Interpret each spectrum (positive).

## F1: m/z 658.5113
> 85.1015 / 58 C6H13+
> 87.0443 / 86 C4H7O2+
> 89.0599 / 1000 C4H9O2+
> 117.0912 / 26
> 131.0703 / 37
> 133.0861 / 747 C6H13O3+
> 149.0234 / 29
> 177.1124 / 238 C8H17O4+
> 221.1373 / 38
> 227.2011 / 113 C14H27O2+
> 277.2168 / 26
> 283.1757 / 39
> 295.2262 / 20
> 371.2271 / 24
> 415.2552 / 28
> 447.3477 / 36
> 459.2808 / 183 C20H43O11+
> 658.5089 / 24 C33H72NO11+ (precursor)
Annotation: C33H72NO11+; most likely C33H68O11 as [M+NH4]+. No structure assigned. Class: Organooxygen compounds. RT = 11.0 min.
Ranked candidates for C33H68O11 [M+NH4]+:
- C13-Alcohol-10-ethoxylate, CCCCCCCCCCCCCOCCOCCOCCOCCOCCOCCOCCOCCOCCOCCO: 23%
- CCCCCCCCCCCC(C)OCCOCCOCCOCCOCCOCCOCCOCCOCCOCCO: 20%
- CC(C)CCCCCCCCCCOCCOCCOCCOCCOCCOCCOCCOCCOCCOCCO: 5%
- none of these: 52%

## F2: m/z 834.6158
> 85.1015 / 160 C6H13+
> 87.0442 / 138 C4H7O2+
> 89.0599 / 1000 C4H9O2+
> 97.1012 / 21
> 99.1171 / 23
> 115.0755 / 29
> 117.0912 / 123 C6H13O2+
> 131.0705 / 28
> 133.0861 / 567 C6H13O3+
> 177.1126 / 181 C8H17O4+
> 183.2111 / 52 C13H27+
> 201.1117 / 17
> 221.1393 / 17
> 315.2878 / 17
> 447.3504 / 19
> 775.6602 / 15
> 817.5681 / 21
> 834.6168 / 19 C41H88NO15+ (precursor)
Annotation: [M+NH4]+ of C41H84O15; a weak lead is CCCCCCCCCCCCCOCCOCCOCCOCCOCCOCCOCCOCCOCCOCCOCCOCCOCCOCCO or something close to it. Class: Organooxygen compounds. RT = 11.0 min.
Ranked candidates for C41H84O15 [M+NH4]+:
- CCCCCCCCCCCCCOCCOCCOCCOCCOCCOCCOCCOCCOCCOCCOCCOCCOCCOCCO: 37%
- CC(C)CCCCCCCCCCOCCOCCOCCOCCOCCOCCOCCOCCOCCOCCOCCOCCOCCOCCO: 5%
- none of these: 58%

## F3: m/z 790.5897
> 83.0859 / 24
> 85.1014 / 147 C6H13+
> 87.0442 / 138 C4H7O2+
> 89.0599 / 1000 C4H9O2+
> 97.1013 / 35
> 99.1171 / 19
> 111.1171 / 26
> 117.0911 / 87 C6H13O2+
> 131.0701 / 39
> 133.0860 / 559 C6H13O3+
> 175.0966 / 22
> 177.1124 / 170 C8H17O4+
> 183.2110 / 27
> 221.1387 / 36
> 271.2636 / 24
> 315.2906 / 20
> 447.3472 / 39
> 790.5949 / 24 C39H84NO14+ (precursor)
Annotation: C39H84NO14+; most likely C39H80O14 as [M+NH4]+. No structure assigned. RT = 11.0 min.
Ranked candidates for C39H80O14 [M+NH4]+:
- CCCCCCCCCCCCCOCCOCCOCCOCCOCCOCCOCCOCCOCCOCCOCCOCCOCCO: 45%
- CC(C)CCCCCCCCCCOCCOCCOCCOCCOCCOCCOCCOCCOCCOCCOCCOCCOCCO: 5%
- none of these: 50%

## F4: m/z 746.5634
> 85.1014 / 152 C6H13+
> 87.0442 / 106 C4H7O2+
> 89.0598 / 1000 C4H9O2+
> 97.1013 / 33
> 99.1168 / 24
> 107.0704 / 24
> 111.1169 / 24
> 117.0911 / 87 C6H13O2+
> 131.0704 / 33
> 133.0861 / 538 C6H13O3+
> 177.1123 / 178 C8H17O4+
> 183.2109 / 25
> 221.1384 / 34
> 271.2635 / 41 C17H35O2+
> 315.2900 / 27
> 447.3472 / 32
> 729.5352 / 22
> 746.5670 / 28 C37H80NO13+ (precursor)
Annotation: [M+NH4]+ of C37H76O13; a weak lead is CCCCCCCCCCCCCOCCOCCOCCOCCOCCOCCOCCOCCOCCOCCOCCOCCO or something close to it. RT = 11.0 min.
Ranked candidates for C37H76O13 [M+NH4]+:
- CCCCCCCCCCCCCOCCOCCOCCOCCOCCOCCOCCOCCOCCOCCOCCOCCO: 37%
- CC(C)CCCCCCCCCCOCCOCCOCCOCCOCCOCCOCCOCCOCCOCCOCCOCCO: 4%
- none of these: 59%

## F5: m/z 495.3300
> 85.1014 / 31 C6H13+
> 89.0598 / 124
> 90.0632 / 22
> 99.0442 / 45 C5H7O2+
> 121.0650 / 18 C8H9O+
> 133.0862 / 50
> 145.0497 / 242 C6H9O4+
> 146.0531 / 76
> 183.0630 / 130 C7H12NaO4+
> 195.1228 / 40 C8H19O5+
> 196.1268 / 19
> 271.1553 / 17
> 272.1575 / 17
> 277.1281 / 56 C12H21O7+
> 278.1320 / 47
> 291.1971 / 17
> 335.2559 / 110 C19H36NaO3+
> 495.3304 / 1000 C26H48NaO7+ (precursor)
Annotation: C26H48NaO7+; most likely C26H48O7 as [M+Na]+. No structure assigned. This scan alone may not settle the call. RT = 11.0 min

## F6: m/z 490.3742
> 81.0702 / 245 C6H9+
> 83.0858 / 219 C6H11+
> 95.0857 / 297 C7H11+
> 97.1014 / 201 C7H13+
> 109.1014 / 211 C8H13+
> 111.0442 / 422 C6H7O2+
> 111.1170 / 144 C8H15+
> 115.0756 / 261 C6H11O2+
> 121.1014 / 116 C9H13+
> 129.0549 / 258 C6H9O3+
> 133.1014 / 142 C10H13+
> 143.0706 / 466 C7H11O3+
> 161.0812 / 744 C7H13O4+
> 245.2267 / 332 C18H29+
> 263.2372 / 390 C18H31O+
> 281.2482 / 123 C18H33O2+
> 299.2580 / 232 C18H35O3+
> 455.3376 / 1000 C26H47O6+ (loss of H2O + NH3)
Annotation: [M+NH4]+ of C26H48O7; a weak lead is CCCCCCCCC(O)C(CCCCCCCC(=O)OCC)OC(=O)CCCCC(=O)O or something close to it. RT = 11.0 min

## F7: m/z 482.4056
> 85.1014 / 57 C6H13+
> 87.0442 / 22
> 89.0598 / 1000
> 107.0704 / 24
> 117.0913 / 14
> 130.0862 / 11
> 133.0861 / 669
> 151.0966 / 16
> 177.1124 / 218
> 195.1229 / 46 C8H19O5+
> 221.1385 / 12
> 227.2010 / 12
> 239.1491 / 41 C10H23O6+
> 283.1752 / 569 C12H27O7+
> 447.3475 / 21
> 465.3795 / 34
Annotation: C25H56NO7+; most likely C25H52O7 as [M+NH4]+. No structure assigned. Class: Organooxygen compounds. RT = 11.0 min.
Ranked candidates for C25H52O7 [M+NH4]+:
- CCCCCCCCCCCCCOCCOCCOCCOCCOCCOCCO: 27%
- CCCCCCCCCCCC(C)OCCOCCOCCOCCOCCOCCO (in silico): 8%
- none of these: 65%

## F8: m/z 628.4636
> 81.0701 / 28
> 85.1014 / 130 C6H13+
> 87.0442 / 32
> 89.0599 / 240 C4H9O2+
> 97.1014 / 27
> 109.1018 / 13
> 111.1168 / 11
> 115.0753 / 32
> 117.0548 / 1000 C5H9O3+
> 117.0912 / 47 C6H13O2+
> 119.0853 / 17
> 133.0862 / 89 C6H13O3+
> 161.0808 / 114 C7H13O4+
> 177.1123 / 44 C8H17O4+
> 257.2480 / 38
> 301.2747 / 18
> 447.3483 / 14
> 628.4662 / 113 C31H66NO11+ (precursor)
Annotation: [M+NH4]+ of C31H62O11; a weak lead is CCCCCCCCCCCCOCCOCCOCCOCCOCCOCCOCCOCCOCC(=O)OC or something close to it. Class: Carboxylic acids and derivatives. RT = 11.1 min.
Ranked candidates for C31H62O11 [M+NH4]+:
- CCCCCCCCCCCCOCCOCCOCCOCCOCCOCCOCCOCCOCC(=O)OC: 64%
- none of these: 36%

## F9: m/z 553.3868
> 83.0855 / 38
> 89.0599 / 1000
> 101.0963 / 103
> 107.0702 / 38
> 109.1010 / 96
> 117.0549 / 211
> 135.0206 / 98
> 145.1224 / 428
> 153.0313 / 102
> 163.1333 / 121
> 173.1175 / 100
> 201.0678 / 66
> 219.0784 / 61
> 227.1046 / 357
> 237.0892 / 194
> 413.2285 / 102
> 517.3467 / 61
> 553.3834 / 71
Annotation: Tentative formulas, best first: C28H58O8P+, score 0.40; C33H54NaO5+, score 0.10. Fragments with one fitting formula: 173.1175 C9H17O3+, 163.1333 C8H19O3+, 145.1224 C8H17O2+, 117.0549 C5H9O3+, 109.1010 C8H13+, 101.0963 C6H13O+, 89.0599 C4H9O2+. RT = 11.1 min

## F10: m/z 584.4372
> 83.0857 / 21
> 85.1015 / 103 C6H13+
> 87.0442 / 26
> 89.0599 / 232 C4H9O2+
> 97.1014 / 27
> 103.0754 / 18
> 117.0548 / 1000 C5H9O3+
> 117.0911 / 41 C6H13O2+
> 133.0861 / 67 C6H13O3+
> 161.0813 / 91 C7H13O4+
> 177.1124 / 33
> 257.2478 / 29
> 301.2750 / 18
> 447.3455 / 23
> 584.4384 / 73 C29H62NO10+ (precursor)
Annotation: [M+NH4]+ of C29H58O10; a weak lead is CCCCCCCCCCCCOCCOCCOCCOCCOCCOCCOCCOCC(=O)OC or something close to it. Class: Carboxylic acids and derivatives. RT = 11.1 min.
Ranked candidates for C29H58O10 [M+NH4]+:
- CCCCCCCCCCCCOCCOCCOCCOCCOCCOCCOCCOCC(=O)OC: 62%
- none of these: 38%

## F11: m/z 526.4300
> 81.0701 / 89 C6H9+
> 83.0858 / 104 C6H11+
> 85.1014 / 252 C6H13+
> 87.0441 / 203 C4H7O2+
> 89.0599 / 847
> 95.0857 / 123 C7H11+
> 97.0649 / 308 C6H9O+
> 103.0755 / 422 C5H11O2+
> 111.1170 / 94 C8H15+
> 115.0755 / 1000 C6H11O2+
> 117.0911 / 144 C6H13O2+
> 133.0861 / 530
> 147.1022 / 148 C7H15O3+
> 177.1126 / 128
> 227.2009 / 718 C14H27O2+
> 327.2025 / 176 C14H31O8+
> 447.3498 / 145
> 526.4333 / 132 C27H60NO8+ (precursor)
Annotation: Ion formula probably C27H60NO8+. This scan alone may not settle the call. RT = 11.2 min.
Ranked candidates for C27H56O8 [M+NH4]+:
- CCCCCCCCCCCCCOCCOCCOCCOCCOCCOCCOCCO: 10%
- CCCCCCCCCCCC(C)OCCOCCOCCOCCOCCOCCOCCO (in silico): 6%
- none of these: 84%

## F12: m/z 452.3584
> 83.0858 / 20
> 85.1014 / 90 C6H13+
> 87.0442 / 21
> 89.0599 / 191 C4H9O2+
> 97.1014 / 47 C7H13+
> 103.0755 / 60 C5H11O2+
> 111.1171 / 14
> 117.0548 / 1000 C5H9O3+
> 125.0963 / 44 C8H13O+
> 133.0861 / 64 C6H13O3+
> 149.0236 / 157
> 157.1226 / 46 C9H17O2+
> 161.0811 / 72 C7H13O4+
> 207.1226 / 14
> 257.2480 / 30
> 267.1440 / 69 C11H23O7+
> 447.3486 / 20
> 452.3592 / 18 C23H50NO7+ (precursor)
Annotation: [M+NH4]+ of C23H46O7; a weak lead is CCCCCCCCCCCCOCCOCCOCCOCCOCC(=O)OC or something close to it. Class: Carboxylic acids and derivatives. RT = 11.2 min.
Ranked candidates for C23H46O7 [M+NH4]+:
- CCCCCCCCCCCCOCCOCCOCCOCCOCC(=O)OC: 60%
- none of these: 40%

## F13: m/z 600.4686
> 85.1014 / 549 C6H13+
> 87.0442 / 522 C4H7O2+
> 89.0599 / 1000 C4H9O2+
> 97.1013 / 135 C7H13+
> 101.0600 / 108 C5H9O2+
> 103.0391 / 149 C4H7O3+
> 103.0754 / 445 C5H11O2+
> 113.0598 / 182 C6H9O2+
> 117.0911 / 316 C6H13O2+
> 133.0862 / 280 C6H13O3+
> 145.0861 / 109 C7H13O3+
> 147.1016 / 214 C7H15O3+
> 177.1129 / 150 C8H17O4+
> 257.2480 / 192 C16H33O2+
> 301.2749 / 127 C18H37O3+
> 447.3482 / 94
> 536.4186 / 95
> 600.4708 / 391 C30H66NO10+ (precursor)
Annotation: Likely Polidocanol, CCCCCCCCCCCCOCCOCCOCCOCCOCCOCCOCCOCCOCCO or a close isomer (C30H62O10, [M+NH4]+). RT = 11.2 min.
Ranked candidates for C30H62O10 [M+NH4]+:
- Polidocanol, CCCCCCCCCCCCOCCOCCOCCOCCOCCOCCOCCOCCOCCO: 78%
- none of these: 22%

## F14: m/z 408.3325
> 85.1014 / 78 C6H13+
> 87.0442 / 46 C4H7O2+
> 89.0598 / 150
> 97.1011 / 12
> 99.1170 / 11
> 103.0391 / 16
> 103.0755 / 35
> 117.0547 / 1000 C5H9O3+
> 133.0859 / 19
> 135.0652 / 14
> 147.1017 / 23
> 161.0811 / 32
> 163.0968 / 54 C7H15O4+
> 191.0916 / 16
> 201.1485 / 23
> 223.1180 / 141 C9H19O6+
> 257.2477 / 40
> 391.3019 / 19
Annotation: Likely methyl 2-[2-[2-(2-dodecoxyethoxy)ethoxy]ethoxy]acetate, CCCCCCCCCCCCOCCOCCOCCOCC(=O)OC or a close isomer (C21H42O6, [M+NH4]+). Class: Carboxylic acids and derivatives. RT = 11.2 min.
Ranked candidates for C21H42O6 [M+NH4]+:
- methyl 2-[2-[2-(2-dodecoxyethoxy)ethoxy]ethoxy]acetate, CCCCCCCCCCCCOCCOCCOCCOCC(=O)OC: 73%
- none of these: 27%

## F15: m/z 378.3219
> 85.1014 / 236 C6H13+
> 87.0442 / 604 C4H7O2+
> 89.0598 / 240
> 103.0391 / 869 C4H7O3+
> 103.0755 / 1000 C5H11O2+
> 107.0704 / 453 C4H11O3+
> 117.0547 / 591 C5H9O3+
> 119.0704 / 440 C5H11O3+
> 147.0653 / 282 C6H11O4+
> 156.1384 / 83 C9H18NO+
> 157.1419 / 62
> 165.0760 / 237 C6H13O5+
> 179.0916 / 234 C7H15O5+
> 213.1850 / 70
> 337.2563 / 270
> 347.2805 / 48 C19H39O5+ (loss of CH5N)
> 361.2953 / 77 C20H41O5+ (loss of NH3)
> 378.3198 / 235 C20H44NO5+ (precursor)
Annotation: C20H44NO5+; most likely C20H40O5 as [M+NH4]+. No structure assigned. This scan alone may not settle the call. RT = 11.2 min.
Ranked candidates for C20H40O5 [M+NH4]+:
- methyl 2-[2-(2-tridecoxyethoxy)ethoxy]acetate, CCCCCCCCCCCCCOCCOCCOCC(=O)OC: 29%
- none of these: 71%

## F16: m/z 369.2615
> 81.0702 / 17 C6H9+
> 93.0701 / 8 C7H9+
> 95.0856 / 29 C7H11+
> 97.1018 / 7 C7H13+
> 107.0858 / 7 C8H11+
> 109.1015 / 9 C8H13+
> 121.1011 / 11 C9H13+
> 130.0654 / 8
> 131.0686 / 8
> 133.1015 / 13 C10H13+
> 135.1173 / 7 C10H15+
> 250.2654 / 9
> 324.3270 / 16
> 328.2787 / 7
> 337.2192 / 8
> 351.2699 / 11
> 352.2241 / 12
> 369.2624 / 1000 C19H38NaO5+ (precursor)
Annotation: C19H38NaO5+; most likely C19H38O5 as [M+Na]+. No structure assigned. Another ion of the same compound would help confirm this. RT = 11.2 min

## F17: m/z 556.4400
> 85.1014 / 564 C6H13+
> 87.0443 / 535 C4H7O2+
> 89.0599 / 1000
> 97.1013 / 153 C7H13+
> 101.0600 / 132 C5H9O2+
> 103.0390 / 114 C4H7O3+
> 103.0756 / 532 C5H11O2+
> 117.0913 / 208 C6H13O2+
> 131.0707 / 109 C6H11O3+
> 133.0861 / 215
> 145.0861 / 99 C7H13O3+
> 147.1019 / 210 C7H15O3+
> 177.1125 / 120
> 257.2477 / 198 C16H33O2+
> 301.2740 / 99 C18H37O3+
> 447.3499 / 104 C25H51O4S+
> 492.3910 / 124
> 556.4430 / 309 C32H62NO4S+ (precursor)
Annotation: Ion formula probably C32H62NO4S+. RT = 11.2 min

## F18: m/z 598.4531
> 83.0856 / 15
> 85.1014 / 88 C6H13+
> 87.0442 / 53 C4H7O2+
> 89.0599 / 381 C4H9O2+
> 93.0700 / 29
> 95.0855 / 16
> 103.0391 / 68 C4H7O3+
> 103.0752 / 26
> 117.0548 / 1000 C5H9O3+
> 133.0861 / 235 C6H13O3+
> 145.1226 / 27
> 159.0654 / 36
> 161.0816 / 107 C7H13O4+
> 177.1123 / 72 C8H17O4+
> 221.1555 / 15
> 255.2323 / 40
> 399.2211 / 68
> 598.4534 / 84 C30H64NO10+ (precursor)
Annotation: [M+NH4]+ of C30H60O10; a weak lead is CCCCCCCCCCCCCOCCOCCOCCOCCOCCOCCOCCOCC(=O)OC or something close to it. Class: Carboxylic acids and derivatives. RT = 11.2 min.
Ranked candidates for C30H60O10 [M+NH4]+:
- CCCCCCCCCCCCCOCCOCCOCCOCCOCCOCCOCCOCC(=O)OC: 61%
- none of these: 39%

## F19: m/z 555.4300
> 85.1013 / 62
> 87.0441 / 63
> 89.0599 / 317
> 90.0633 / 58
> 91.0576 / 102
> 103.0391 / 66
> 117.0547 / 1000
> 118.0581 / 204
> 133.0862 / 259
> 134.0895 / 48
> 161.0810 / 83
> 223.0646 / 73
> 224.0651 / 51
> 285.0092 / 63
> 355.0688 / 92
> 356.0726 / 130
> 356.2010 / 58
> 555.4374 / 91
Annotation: C28H60NO9+; most likely C28H56O9 as [M+NH4]+. No structure assigned. Class: Carboxylic acids and derivatives. The selected precursor is its M+1 isotope peak. RT = 11.2 min

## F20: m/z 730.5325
> 83.0858 / 26
> 85.1013 / 111 C6H13+
> 87.0441 / 48 C4H7O2+
> 89.0598 / 282 C4H9O2+
> 99.1169 / 16
> 111.1170 / 20
> 117.0548 / 1000 C5H9O3+
> 117.0911 / 54 C6H13O2+
> 133.0863 / 118 C6H13O3+
> 161.0813 / 116 C7H13O4+
> 161.0944 / 15
> 177.1123 / 49 C8H17O4+
> 255.2313 / 21
> 271.2634 / 18
> 309.2417 / 14
> 447.3483 / 19
> 687.5878 / 15
> 694.4884 / 16
Annotation: [M+NH4]+ of C36H72O13; a weak lead is CCCCCCCCCCCCCOCCOCCOCCOCCOCCOCCOCCOCCOCCOCCOCC(=O)OC or something close to it. Class: Carboxylic acids and derivatives. RT = 11.2 min.
Ranked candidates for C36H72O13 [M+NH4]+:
- CCCCCCCCCCCCCOCCOCCOCCOCCOCCOCCOCCOCCOCCOCCOCC(=O)OC: 57%
- none of these: 43%

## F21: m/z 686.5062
> 83.0857 / 12
> 85.1014 / 88 C6H13+
> 87.0443 / 21
> 89.0599 / 223 C4H9O2+
> 97.1013 / 23
> 99.1170 / 12
> 103.0758 / 11
> 111.1170 / 16
> 117.0548 / 1000 C5H9O3+
> 117.0912 / 37
> 133.0861 / 76 C6H13O3+
> 161.0811 / 106 C7H13O4+
> 177.1124 / 38
> 183.2109 / 14
> 271.2633 / 20
> 315.2896 / 14
> 447.3460 / 18
> 686.5062 / 93 C34H72NO12+ (precursor)
Annotation: [M+NH4]+ of C34H68O12; a weak lead is CCCCCCCCCCCCCOCCOCCOCCOCCOCCOCCOCCOCCOCCOCC(=O)OC or something close to it. Class: Carboxylic acids and derivatives. RT = 11.2 min.
Ranked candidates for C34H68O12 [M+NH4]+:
- CCCCCCCCCCCCCOCCOCCOCCOCCOCCOCCOCCOCCOCCOCC(=O)OC: 58%
- none of these: 42%

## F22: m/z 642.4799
> 83.0857 / 13
> 85.1014 / 97 C6H13+
> 87.0442 / 21
> 89.0599 / 210 C4H9O2+
> 97.1013 / 21
> 103.0755 / 13
> 111.1170 / 15
> 117.0547 / 1000 C5H9O3+
> 117.0910 / 36
> 133.0860 / 82 C6H13O3+
> 161.0811 / 108 C7H13O4+
> 177.1124 / 32
> 183.2110 / 14
> 249.1333 / 14
> 271.2632 / 22
> 443.2490 / 14
> 447.3478 / 17
> 642.4795 / 100 C32H68NO11+ (precursor)
Annotation: [M+NH4]+ of C32H64O11; a weak lead is CCCCCCCCCCCCCOCCOCCOCCOCCOCCOCCOCCOCCOCC(=O)OC or something close to it. Class: Carboxylic acids and derivatives. RT = 11.2 min.
Ranked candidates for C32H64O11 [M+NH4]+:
- CCCCCCCCCCCCCOCCOCCOCCOCCOCCOCCOCCOCCOCC(=O)OC: 57%
- none of these: 43%

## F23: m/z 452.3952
> 83.0857 / 23
> 85.1014 / 89 C6H13+
> 87.0442 / 22
> 89.0599 / 1000
> 97.1014 / 26
> 103.0754 / 21
> 107.0705 / 27
> 117.0547 / 204 C5H9O3+
> 133.0861 / 699
> 149.0237 / 42
> 151.0967 / 57 C6H15O4+
> 157.1228 / 36
> 177.1125 / 105
> 195.1229 / 32
> 239.1492 / 717 C10H23O6+
> 267.1450 / 25
> 435.3683 / 20
> 447.3487 / 21
Annotation: Likely CCCCCCCCCCCCCCOCCOCCOCCOCCOCCO or a close isomer (C24H50O6, [M+NH4]+). Class: Organooxygen compounds. RT = 11.3 min.
Ranked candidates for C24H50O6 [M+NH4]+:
- CCCCCCCCCCCCCCOCCOCCOCCOCCOCCO: 74%
- none of these: 26%

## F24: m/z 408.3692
> 85.1014 / 93 C6H13+
> 87.0443 / 35
> 89.0599 / 1000
> 103.0755 / 27
> 107.0703 / 94 C4H11O3+
> 117.0548 / 352 C5H9O3+
> 133.0861 / 474
> 151.0968 / 83 C6H15O4+
> 163.0969 / 21
> 177.1123 / 104
> 179.1433 / 28
> 180.1468 / 28
> 195.1229 / 914 C8H19O5+
> 223.1182 / 53
> 257.2479 / 22
> 391.3451 / 65
> 408.3634 / 332
Annotation: C22H50NO5+; most likely C22H46O5 as [M+NH4]+. No structure assigned. Class: Organooxygen compounds. RT = 11.3 min.
Ranked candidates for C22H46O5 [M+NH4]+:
- 2-[2-[2-(2-tetradecoxyethoxy)ethoxy]ethoxy]ethanol, CCCCCCCCCCCCCCOCCOCCOCCOCCO: 49%
- none of these: 51%

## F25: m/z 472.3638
> 81.0701 / 425 C6H9+
> 85.1013 / 354 C6H13+
> 93.0700 / 262 C7H9+
> 95.0857 / 491 C7H11+
> 97.1012 / 228 C7H13+
> 107.0858 / 205 C8H11+
> 109.1014 / 329 C8H13+
> 113.0963 / 360 C7H13O+
> 117.0548 / 1000 C5H9O3+
> 121.1010 / 267 C9H13+
> 139.1114 / 386 C9H15O+
> 151.1119 / 205 C10H15O+
> 177.1283 / 210 C12H17O+
> 185.1171 / 224 C10H17O3+
> 223.1176 / 302 C9H19O6+
> 277.2159 / 336
> 278.2192 / 653
> 310.2452 / 325
Annotation: C26H50NO6+; most likely C26H46O6 as [M+NH4]+. No structure assigned. This scan alone may not settle the call. RT = 11.3 min

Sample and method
Source given for the study: environmental samples
MS platform: Q Exactive
Material: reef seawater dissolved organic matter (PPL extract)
Extract: solid-phase extraction (PPL)
Setting: coral reef, Moorea
Title: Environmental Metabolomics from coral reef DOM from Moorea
